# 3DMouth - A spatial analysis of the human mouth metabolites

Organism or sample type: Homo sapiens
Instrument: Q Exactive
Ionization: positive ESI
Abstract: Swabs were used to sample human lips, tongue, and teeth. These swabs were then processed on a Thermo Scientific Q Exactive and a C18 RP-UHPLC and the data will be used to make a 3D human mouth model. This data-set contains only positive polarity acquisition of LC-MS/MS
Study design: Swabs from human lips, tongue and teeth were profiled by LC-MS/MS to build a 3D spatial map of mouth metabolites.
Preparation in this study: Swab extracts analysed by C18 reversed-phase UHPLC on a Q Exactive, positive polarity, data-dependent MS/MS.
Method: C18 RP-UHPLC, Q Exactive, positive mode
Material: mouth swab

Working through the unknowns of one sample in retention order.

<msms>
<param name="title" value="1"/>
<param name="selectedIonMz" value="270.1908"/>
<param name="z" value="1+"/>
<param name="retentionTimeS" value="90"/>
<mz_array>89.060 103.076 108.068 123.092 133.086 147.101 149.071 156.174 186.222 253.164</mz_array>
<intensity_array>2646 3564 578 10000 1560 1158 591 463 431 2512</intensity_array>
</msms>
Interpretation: Composition C11H28NO6+; not identified further. Class: Organooxygen compounds. Confidence 1.00.
Peak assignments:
89.060 C4H9O2+
103.076 C5H11O2+
147.101 C7H15O3+
156.174 C10H22N+
253.164 C11H25O6+ (NH3 lost)

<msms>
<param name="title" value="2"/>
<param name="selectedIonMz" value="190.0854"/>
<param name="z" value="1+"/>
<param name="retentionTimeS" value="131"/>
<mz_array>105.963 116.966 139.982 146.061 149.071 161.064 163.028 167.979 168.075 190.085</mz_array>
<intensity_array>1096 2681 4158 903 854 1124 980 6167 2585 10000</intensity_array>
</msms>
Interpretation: Ion formula probably C11H12NO2+. Another ion of the same compound would help confirm this. Some main peaks are unassigned, so the spectrum may be mixed.

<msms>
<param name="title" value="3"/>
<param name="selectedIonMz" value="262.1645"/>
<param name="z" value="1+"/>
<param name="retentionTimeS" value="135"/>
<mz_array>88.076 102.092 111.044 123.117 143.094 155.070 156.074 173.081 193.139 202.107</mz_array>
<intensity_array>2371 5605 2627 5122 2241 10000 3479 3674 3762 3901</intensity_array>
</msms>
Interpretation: Ion C12H24NO5+, likely [M+H]+ of C12H23NO5; structure open. This scan alone may not settle the call. Confidence 0.77.
Peak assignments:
88.076 C4H10NO+
102.092 C5H12NO+
111.044 C6H7O2+
123.117 C9H15+
202.107 C9H16NO4+ (C3H8O lost)

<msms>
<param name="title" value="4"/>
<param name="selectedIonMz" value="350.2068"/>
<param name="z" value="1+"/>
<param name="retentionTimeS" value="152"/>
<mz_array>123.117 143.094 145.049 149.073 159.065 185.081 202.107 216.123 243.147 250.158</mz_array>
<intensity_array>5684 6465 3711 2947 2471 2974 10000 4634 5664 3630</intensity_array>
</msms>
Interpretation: Formula candidates: C18H28N3O4+ (score 0.21, explains 96%). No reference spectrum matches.

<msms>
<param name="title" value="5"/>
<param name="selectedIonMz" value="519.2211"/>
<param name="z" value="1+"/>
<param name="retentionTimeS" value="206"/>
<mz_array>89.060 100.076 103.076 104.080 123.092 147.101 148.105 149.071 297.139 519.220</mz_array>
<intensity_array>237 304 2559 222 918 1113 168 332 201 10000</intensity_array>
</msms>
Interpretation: Ion C22H40KO11+, likely [M+K]+ of C22H40O11; structure open. Another ion of the same compound would help confirm this. Confidence 0.82.
Peak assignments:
89.060 C4H9O2+
103.076 C5H11O2+
147.101 C7H15O3+
519.220 precursor

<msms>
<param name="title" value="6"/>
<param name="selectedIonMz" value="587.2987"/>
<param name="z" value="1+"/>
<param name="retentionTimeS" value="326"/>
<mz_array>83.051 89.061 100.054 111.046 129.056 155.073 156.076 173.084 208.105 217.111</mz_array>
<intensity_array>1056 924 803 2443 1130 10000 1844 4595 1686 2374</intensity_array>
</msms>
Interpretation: Fragments with one fitting formula: 111.046 C6H7O2+, 89.061 C4H9O2+. No formula scored well. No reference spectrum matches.
